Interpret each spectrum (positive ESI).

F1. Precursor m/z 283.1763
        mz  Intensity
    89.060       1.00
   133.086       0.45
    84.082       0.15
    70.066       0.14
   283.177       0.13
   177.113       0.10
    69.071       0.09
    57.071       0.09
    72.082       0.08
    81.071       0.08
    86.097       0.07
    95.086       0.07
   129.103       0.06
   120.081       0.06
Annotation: Candidate ion formulas, none certain: C13H23N4O3+, score 0.53. Top candidate: [M+H]+ of C13H22N4O3. If C13H23N4O3+: peaks explained: 129.103 C6H13N2O+, 120.081 C8H10N+, 95.086 C7H11+, 86.097 C5H12N+, 84.082 C5H10N+, 81.071 C6H9+, 72.082 C4H10N+, 70.066 C4H8N+, 69.071 C5H9+, 57.071 C4H9+. tR 2.2 min.

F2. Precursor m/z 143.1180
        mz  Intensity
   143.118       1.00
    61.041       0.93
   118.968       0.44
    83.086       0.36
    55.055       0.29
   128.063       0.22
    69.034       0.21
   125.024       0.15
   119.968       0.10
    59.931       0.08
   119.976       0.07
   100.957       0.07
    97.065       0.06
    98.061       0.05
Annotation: Ion formula probably C7H15N2O+. Possibly formed in the source. Confidence 0.89. tR 2.8 min.
Fragment ions: m/z 143.118 precursor; m/z 98.061 C5H8NO+ (C2H7N lost); m/z 97.065 C6H9O+ (CH6N2 lost); m/z 83.086 C6H11+ (CH4N2O lost); m/z 69.034 C4H5O+ (C3H10N2 lost); m/z 55.055 C4H7+ (C3H8N2O lost)

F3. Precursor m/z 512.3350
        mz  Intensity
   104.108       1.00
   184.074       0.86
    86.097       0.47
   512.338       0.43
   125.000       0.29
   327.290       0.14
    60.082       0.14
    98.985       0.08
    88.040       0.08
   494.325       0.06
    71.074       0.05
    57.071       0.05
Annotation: A weak lead: LPC 16:0;O, C24H50NO8P, [M+H]+. Confidence 0.95. tR 2.8 min.
Fragment ions: m/z 512.338 precursor; m/z 494.325 C24H49NO7P+ (H2O lost); m/z 327.290 C20H39O3+; m/z 184.074 C5H15NO4P+; m/z 125.000 C2H6O4P+; m/z 104.108 C5H14NO+; m/z 98.985 H4O4P+; m/z 88.040 C3H6NO2+; m/z 86.097 C5H12N+; m/z 60.082 C3H10N+; m/z 57.071 C4H9+

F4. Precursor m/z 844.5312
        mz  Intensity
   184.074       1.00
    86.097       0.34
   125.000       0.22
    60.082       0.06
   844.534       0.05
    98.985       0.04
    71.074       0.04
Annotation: Small ions: 86.097 C5H12N+, 60.082 C3H10N+. tR 3.1 min.

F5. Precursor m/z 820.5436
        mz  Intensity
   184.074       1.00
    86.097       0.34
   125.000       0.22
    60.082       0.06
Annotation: Small ions: 86.097 C5H12N+, 60.082 C3H10N+. tR 3.4 min.

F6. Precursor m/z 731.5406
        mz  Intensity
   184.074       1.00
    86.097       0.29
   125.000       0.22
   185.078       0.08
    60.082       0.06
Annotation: The ion is C40H77NO8P+. Likely class: Glycerophospholipids. The selected precursor is its M+1 isotope peak. Confidence 0.96. tR 3.9 min.

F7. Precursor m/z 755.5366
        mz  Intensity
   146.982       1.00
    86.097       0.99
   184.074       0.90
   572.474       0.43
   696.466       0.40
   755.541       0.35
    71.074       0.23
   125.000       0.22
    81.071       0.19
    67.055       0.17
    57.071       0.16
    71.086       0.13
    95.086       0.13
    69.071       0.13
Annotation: Mass differences fit C3H9N to 696.466. Small ions: 95.086 C7H11+, 86.097 C5H12N+, 81.071 C6H9+, 71.086 C5H11+, 69.071 C5H9+, 67.055 C5H7+, 57.071 C4H9+. tR 3.9 min.

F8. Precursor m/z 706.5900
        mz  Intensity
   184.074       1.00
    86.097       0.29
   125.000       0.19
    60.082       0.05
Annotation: Candidate ion formulas, none certain: C43H81NO4P+, score 0.34. Small ions: 86.097 C5H12N+, 60.082 C3H10N+. tR 3.9 min.

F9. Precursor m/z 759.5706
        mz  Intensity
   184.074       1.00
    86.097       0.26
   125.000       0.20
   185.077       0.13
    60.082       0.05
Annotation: Small ions: 86.097 C5H12N+, 60.082 C3H10N+. tR 4.1 min.

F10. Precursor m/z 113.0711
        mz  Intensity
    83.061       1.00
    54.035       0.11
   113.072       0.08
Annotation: Ion C5H9N2O+, likely [M+H]+ of C5H8N2O; structure open. Confidence 0.84. tR 4.2 min.
Fragment ions: m/z 113.072 precursor; m/z 83.061 C4H7N2+ (CH2O lost); m/z 54.035 C3H4N+ (C2H5NO lost)

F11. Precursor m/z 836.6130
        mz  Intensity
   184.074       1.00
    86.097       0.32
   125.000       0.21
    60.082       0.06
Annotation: Ion formula probably C46H88NNaO8P+. Likely class: Glycerophospholipids. Another ion of the same compound would help confirm this. Confidence 0.87. tR 5.2 min.
Fragment ions: m/z 86.097 C5H12N+; m/z 60.082 C3H10N+

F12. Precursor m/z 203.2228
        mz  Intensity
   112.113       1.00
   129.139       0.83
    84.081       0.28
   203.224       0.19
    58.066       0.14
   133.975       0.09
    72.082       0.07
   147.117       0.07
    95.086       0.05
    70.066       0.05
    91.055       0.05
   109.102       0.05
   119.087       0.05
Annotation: The ion is C10H27N4+. Likely class: Organonitrogen compounds. Confidence 1.00. tR 5.8 min.
Fragment ions: m/z 203.224 precursor; m/z 129.139 C7H17N2+ (C3H10N2 lost); m/z 109.102 C8H13+ (C2H14N4 lost); m/z 95.086 C7H11+; m/z 91.055 C7H7+; m/z 84.081 C5H10N+; m/z 72.082 C4H10N+; m/z 70.066 C4H8N+; m/z 58.066 C3H8N+

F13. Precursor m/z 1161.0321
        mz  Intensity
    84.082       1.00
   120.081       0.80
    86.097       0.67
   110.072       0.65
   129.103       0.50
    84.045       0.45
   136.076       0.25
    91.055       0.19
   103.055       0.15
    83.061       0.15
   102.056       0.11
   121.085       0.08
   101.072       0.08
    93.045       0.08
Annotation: Small ions: 136.076 C8H10NO+, 120.081 C8H10N+, 110.072 C5H8N3+, 103.055 C8H7+, 102.056 C4H8NO2+, 101.072 C4H9N2O+, 93.045 C5H5N2+, 91.055 C7H7+, 86.097 C5H12N+, 84.082 C5H10N+, 84.045 C4H6NO+, 83.061 C4H7N2+. tR 5.9 min.

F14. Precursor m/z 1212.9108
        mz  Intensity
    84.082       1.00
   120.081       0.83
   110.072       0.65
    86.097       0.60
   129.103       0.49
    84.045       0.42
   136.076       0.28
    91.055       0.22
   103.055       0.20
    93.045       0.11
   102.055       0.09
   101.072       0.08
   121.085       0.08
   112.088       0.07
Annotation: Small ions: 120.081 C8H10N+, 112.088 C5H10N3+, 110.072 C5H8N3+, 103.055 C8H7+, 102.055 C4H8NO2+, 101.072 C4H9N2O+, 93.045 C5H5N2+, 91.055 C7H7+, 86.097 C5H12N+, 84.082 C5H10N+, 84.045 C4H6NO+. tR 6.0 min.

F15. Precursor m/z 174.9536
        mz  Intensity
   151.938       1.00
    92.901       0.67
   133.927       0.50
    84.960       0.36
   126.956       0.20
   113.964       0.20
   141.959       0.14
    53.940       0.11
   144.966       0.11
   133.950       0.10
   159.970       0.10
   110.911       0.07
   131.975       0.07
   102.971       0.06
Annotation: Likely inorganic or metal-containing ion. Confidence 0.80. tR 6.7 min.

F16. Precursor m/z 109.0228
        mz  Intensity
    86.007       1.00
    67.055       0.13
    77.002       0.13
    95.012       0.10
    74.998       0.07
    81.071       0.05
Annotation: Unassigned. tR 6.7 min.

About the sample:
Organism or sample type: Mus musculus
MS platform: Q Exactive Plus
Preparation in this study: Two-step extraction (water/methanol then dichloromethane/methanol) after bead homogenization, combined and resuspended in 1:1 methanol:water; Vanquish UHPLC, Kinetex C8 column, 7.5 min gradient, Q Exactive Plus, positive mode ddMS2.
Latitude and longitude as deposited: 35.19 N, 97.44 W
Extract: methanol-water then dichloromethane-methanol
Material: lung tissue
Treatment: influenza A virus infection
Health: influenza
Method: C8 reverse phase, positive polarity, ddMS2, Q Exactive Plus
Study: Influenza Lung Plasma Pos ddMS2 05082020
